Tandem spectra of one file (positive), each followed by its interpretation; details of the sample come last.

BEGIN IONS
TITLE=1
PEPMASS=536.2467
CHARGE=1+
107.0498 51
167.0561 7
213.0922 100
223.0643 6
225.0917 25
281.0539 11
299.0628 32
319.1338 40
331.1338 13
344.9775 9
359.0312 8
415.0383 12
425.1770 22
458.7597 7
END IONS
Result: Small ions: 107.0498 C7H7O+. RT 3.1 min.

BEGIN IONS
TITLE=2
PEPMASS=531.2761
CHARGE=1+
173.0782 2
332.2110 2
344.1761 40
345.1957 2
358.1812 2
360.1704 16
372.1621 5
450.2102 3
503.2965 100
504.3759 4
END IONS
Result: The ion is C30H31N10+. This scan alone may not settle the call. Some main peaks are unassigned, so the spectrum may be mixed. RT 3.3 min.

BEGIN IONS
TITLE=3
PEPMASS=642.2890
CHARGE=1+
107.0498 30 C7H7O+
168.0233 5
213.0923 100 C14H13O2+
225.0931 26 C15H13O2+
281.1476 6
310.0190 5
319.1356 30 C21H19O3+
331.1320 10
391.3279 5
417.6567 5
425.1768 36 C28H25O4+
508.1806 5
531.2216 6 C35H31O5+
627.6868 6
END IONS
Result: Ion formula probably C41H40NO6+. RT 3.3 min.
Chance of each structure for C41H36O6 [M+NH4]+: Oc1ccc(Cc2cc(Cc3cc(Cc4ccc(O)cc4)c(O)c(Cc4ccc(O)cc4)c3)cc(Cc3ccc(O)cc3)c2O)cc1: 0.34; none of these: 0.66

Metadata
Organism: Homo sapiens
Mass spectrometer: LTQ Orbitrap Velos
Preparation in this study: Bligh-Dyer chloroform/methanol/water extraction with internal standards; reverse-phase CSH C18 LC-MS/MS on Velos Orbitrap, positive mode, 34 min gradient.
Sample: material: cells; time: 48 h; strain: HEK293T; treatment: viral protein NSP4 plasmid
Study: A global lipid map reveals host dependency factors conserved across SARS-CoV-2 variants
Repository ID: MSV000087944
